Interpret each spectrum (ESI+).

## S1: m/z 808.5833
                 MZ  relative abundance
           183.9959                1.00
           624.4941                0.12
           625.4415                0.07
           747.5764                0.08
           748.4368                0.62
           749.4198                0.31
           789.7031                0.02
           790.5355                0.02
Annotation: The ion is C46H83NO8P+. This scan alone may not settle the call. Retention 1146 s.

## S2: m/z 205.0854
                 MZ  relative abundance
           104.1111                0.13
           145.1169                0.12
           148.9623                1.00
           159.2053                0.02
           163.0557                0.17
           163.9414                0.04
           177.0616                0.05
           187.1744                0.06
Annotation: Best ion formula, uncertain: C12H13O3+. Much of the strong signal is not assigned to this ion. Retention 1153 s.

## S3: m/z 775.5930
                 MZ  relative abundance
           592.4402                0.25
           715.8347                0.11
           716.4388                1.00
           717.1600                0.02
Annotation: Best ion formula, uncertain: C42H84N2O8P+. Much of the strong signal is not assigned to this ion. Retention 1159 s.

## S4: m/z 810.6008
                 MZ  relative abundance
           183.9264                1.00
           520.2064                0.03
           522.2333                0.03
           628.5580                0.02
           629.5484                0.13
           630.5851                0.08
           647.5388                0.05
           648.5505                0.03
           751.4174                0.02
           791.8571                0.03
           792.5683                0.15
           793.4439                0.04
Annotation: Best ion formula, uncertain: C46H85NO8P+. This scan alone may not settle the call. Much of the strong signal is not assigned to this ion. Retention 1181 s.

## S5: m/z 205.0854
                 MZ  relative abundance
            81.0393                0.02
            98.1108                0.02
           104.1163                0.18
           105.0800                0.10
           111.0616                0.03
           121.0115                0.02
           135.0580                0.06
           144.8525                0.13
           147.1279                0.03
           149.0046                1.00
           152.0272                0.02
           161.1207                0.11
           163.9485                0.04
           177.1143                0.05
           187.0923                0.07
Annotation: Best ion formula, uncertain: C12H13O3+. This scan alone may not settle the call. Much of the strong signal is not assigned to this ion. Retention 1182 s.

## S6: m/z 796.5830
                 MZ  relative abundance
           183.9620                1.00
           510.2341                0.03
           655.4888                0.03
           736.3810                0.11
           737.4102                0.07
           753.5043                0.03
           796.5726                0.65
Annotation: Best ion formula, uncertain: C45H83NO8P+. Much of the strong signal is not assigned to this ion. Retention 1184 s.

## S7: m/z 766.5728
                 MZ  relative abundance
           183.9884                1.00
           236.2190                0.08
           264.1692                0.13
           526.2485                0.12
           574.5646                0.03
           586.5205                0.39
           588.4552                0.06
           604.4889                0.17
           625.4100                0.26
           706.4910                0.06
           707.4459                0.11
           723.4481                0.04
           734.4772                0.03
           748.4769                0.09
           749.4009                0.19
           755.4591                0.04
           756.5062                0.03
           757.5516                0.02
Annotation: Best ion formula, uncertain: C44H81NO7P+. Retention 1186 s.

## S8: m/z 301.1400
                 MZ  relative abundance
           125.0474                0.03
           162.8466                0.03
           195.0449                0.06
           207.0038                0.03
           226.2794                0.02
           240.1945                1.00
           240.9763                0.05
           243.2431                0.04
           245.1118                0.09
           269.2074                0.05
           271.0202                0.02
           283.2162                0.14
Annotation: The ion is C16H22NaO4+. Another ion of the same compound would help confirm this. Retention 1194 s.

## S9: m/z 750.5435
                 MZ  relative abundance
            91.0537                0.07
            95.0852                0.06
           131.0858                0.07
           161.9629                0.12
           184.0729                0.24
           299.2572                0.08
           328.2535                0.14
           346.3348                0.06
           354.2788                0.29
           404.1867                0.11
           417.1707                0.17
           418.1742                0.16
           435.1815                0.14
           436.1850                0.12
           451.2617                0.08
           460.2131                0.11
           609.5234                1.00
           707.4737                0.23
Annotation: Best ion formula, uncertain: C43H77NO7P+. Likely class: Glycerophospholipids. Retention 1198 s.
Peak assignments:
91.0537 C7H7+
95.0852 C7H11+
131.0858 C10H11+
184.0729 C5H15NO4P+
299.2572 C18H35O3+
354.2788 C24H36NO+
451.2617 C25H40O5P+
609.5234 C41H69O3+ (loss of C2H8NO4P)

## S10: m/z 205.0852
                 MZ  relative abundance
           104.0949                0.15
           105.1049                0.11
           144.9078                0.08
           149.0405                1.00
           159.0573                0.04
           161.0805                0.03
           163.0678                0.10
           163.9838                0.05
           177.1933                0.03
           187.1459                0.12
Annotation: Reads as siloxane background ion. Retention 1207 s.

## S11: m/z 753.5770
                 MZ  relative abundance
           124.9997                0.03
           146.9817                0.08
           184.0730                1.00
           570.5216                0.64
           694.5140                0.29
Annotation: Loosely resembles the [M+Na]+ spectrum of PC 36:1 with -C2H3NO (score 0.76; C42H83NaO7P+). Retention 1223 s.

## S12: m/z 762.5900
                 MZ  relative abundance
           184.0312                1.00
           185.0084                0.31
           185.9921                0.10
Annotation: Best ion formula, uncertain: C42H83NO8P+. The selected precursor is its M+2 isotope peak. Retention 1237 s.

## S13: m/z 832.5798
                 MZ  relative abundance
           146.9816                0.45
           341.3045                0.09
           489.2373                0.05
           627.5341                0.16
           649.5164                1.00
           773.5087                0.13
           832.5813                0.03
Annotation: Tentatively the lipid PC 38:4 (C46H84NO8P, [M+Na]+). Retention 1238 s.
Peak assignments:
146.9816 C2H5NaO4P+
341.3045 C21H41O3+
489.2373 C25H39NaO6P+
627.5341 C41H71O4+
773.5087 C43H75NaO8P+ (loss of C3H9N)
832.5813 precursor

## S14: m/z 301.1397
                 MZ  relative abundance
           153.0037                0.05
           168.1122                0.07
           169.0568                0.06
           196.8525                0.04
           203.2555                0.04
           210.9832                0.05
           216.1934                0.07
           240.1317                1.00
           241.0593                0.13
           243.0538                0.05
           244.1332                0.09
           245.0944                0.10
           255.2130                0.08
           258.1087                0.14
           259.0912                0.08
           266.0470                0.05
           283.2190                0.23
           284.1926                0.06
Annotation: Best ion formula, uncertain: C16H22NaO4+. Another ion of the same compound would help confirm this. Retention 1241 s.

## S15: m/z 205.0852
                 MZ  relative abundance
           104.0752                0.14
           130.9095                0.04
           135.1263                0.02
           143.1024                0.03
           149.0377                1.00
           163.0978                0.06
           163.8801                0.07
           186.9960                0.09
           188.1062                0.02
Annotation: Best ion formula, uncertain: C12H13O3+. Retention 1243 s.

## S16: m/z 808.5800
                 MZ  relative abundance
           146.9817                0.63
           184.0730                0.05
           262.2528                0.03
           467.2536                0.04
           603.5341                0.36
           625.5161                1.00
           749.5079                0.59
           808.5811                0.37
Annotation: Best ion formula, uncertain: C44H84NNaO8P+. Likely class: Glycerophospholipids. Retention 1243 s.
Peak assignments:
146.9817 C2H5NaO4P+
603.5341 C39H71O4+
749.5079 C41H75NaO8P+ (loss of C3H9N)
808.5811 precursor

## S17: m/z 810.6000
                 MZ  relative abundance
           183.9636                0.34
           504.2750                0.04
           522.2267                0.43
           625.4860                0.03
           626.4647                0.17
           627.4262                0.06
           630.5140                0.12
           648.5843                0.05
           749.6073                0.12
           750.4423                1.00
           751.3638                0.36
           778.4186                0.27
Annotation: The ion is C46H85NO8P+. This scan alone may not settle the call. Much of the strong signal is not assigned to this ion. Retention 1256 s.

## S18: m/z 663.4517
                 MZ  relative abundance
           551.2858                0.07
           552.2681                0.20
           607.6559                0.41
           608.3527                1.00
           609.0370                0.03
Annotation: The ion is C42H64O4P+. This scan alone may not settle the call. Much of the strong signal is not assigned to this ion. Retention 1259 s.

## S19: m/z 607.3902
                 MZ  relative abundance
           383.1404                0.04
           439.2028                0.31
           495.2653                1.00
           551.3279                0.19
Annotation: Ion C38H56O4P+, likely [M+H]+ of C38H55O4P; structure open. Likely class: Organic phosphoric acids and derivatives. Retention 1264 s.
Chance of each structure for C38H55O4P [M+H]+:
CC(C)(C)c1ccc(OP(=O)(Oc2ccc(C(C)(C)C)cc2C(C)(C)C)Oc2ccc(C(C)(C)C)cc2C(C)(C)C)cc1 (in silico) 0.16
(2-tert-butylphenyl) bis(2,4-ditert-butylphenyl) phosphate, CC(C)(C)c1ccc(OP(=O)(Oc2ccccc2C(C)(C)C)Oc2ccc(C(C)(C)C)cc2C(C)(C)C)c(C(C)(C)C)c1 0.04
something else 0.80
Peak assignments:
439.2028 C26H32O4P+ (loss of C12H24)
495.2653 C30H40O4P+ (loss of C8H16)
551.3279 C34H48O4P+ (loss of C4H8)

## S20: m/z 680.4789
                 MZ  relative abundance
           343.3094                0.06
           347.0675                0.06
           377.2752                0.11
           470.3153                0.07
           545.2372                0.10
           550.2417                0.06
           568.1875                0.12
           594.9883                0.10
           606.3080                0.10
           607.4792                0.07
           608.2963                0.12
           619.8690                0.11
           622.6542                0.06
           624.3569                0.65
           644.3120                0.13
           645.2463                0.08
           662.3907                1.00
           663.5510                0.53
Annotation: Best ion formula, uncertain: C42H67NO4P+. Another ion of the same compound would help confirm this. Much of the strong signal is not assigned to this ion. Retention 1266 s.

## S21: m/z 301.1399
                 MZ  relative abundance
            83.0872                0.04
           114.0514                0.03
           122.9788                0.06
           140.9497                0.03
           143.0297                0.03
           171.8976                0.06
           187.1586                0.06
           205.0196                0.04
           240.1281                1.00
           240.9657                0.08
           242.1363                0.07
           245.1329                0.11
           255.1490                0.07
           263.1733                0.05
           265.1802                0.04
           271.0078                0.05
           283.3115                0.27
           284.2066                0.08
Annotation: Best ion formula, uncertain: C16H22NaO4+. This scan alone may not settle the call. Retention 1285 s.

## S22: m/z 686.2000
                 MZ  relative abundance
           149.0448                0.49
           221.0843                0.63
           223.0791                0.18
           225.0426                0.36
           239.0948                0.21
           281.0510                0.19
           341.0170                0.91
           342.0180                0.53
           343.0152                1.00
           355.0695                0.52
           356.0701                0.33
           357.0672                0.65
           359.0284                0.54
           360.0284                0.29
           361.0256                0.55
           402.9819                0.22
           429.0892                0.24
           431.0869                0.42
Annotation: By mass alone: 149.0448 C5H9O5+. Retention 1293 s.

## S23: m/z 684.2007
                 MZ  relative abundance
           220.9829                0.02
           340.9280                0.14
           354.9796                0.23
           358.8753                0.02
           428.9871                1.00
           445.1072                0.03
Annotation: Reads as siloxane background ion. This scan alone may not settle the call. Retention 1298 s.

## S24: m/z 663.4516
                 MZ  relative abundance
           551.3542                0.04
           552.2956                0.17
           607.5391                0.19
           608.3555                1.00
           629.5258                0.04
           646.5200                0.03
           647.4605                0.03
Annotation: The ion is C42H64O4P+. This scan alone may not settle the call. Much of the strong signal is not assigned to this ion. Retention 1309 s.

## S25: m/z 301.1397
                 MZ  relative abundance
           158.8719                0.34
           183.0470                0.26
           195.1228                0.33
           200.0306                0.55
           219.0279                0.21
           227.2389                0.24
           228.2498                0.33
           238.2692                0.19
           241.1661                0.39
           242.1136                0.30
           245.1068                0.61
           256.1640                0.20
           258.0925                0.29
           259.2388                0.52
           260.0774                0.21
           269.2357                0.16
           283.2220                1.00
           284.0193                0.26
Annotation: Best ion formula, uncertain: C16H22NaO4+. This scan alone may not settle the call. Retention 1313 s.

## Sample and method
Instrument: LTQ Velos ETD
Sample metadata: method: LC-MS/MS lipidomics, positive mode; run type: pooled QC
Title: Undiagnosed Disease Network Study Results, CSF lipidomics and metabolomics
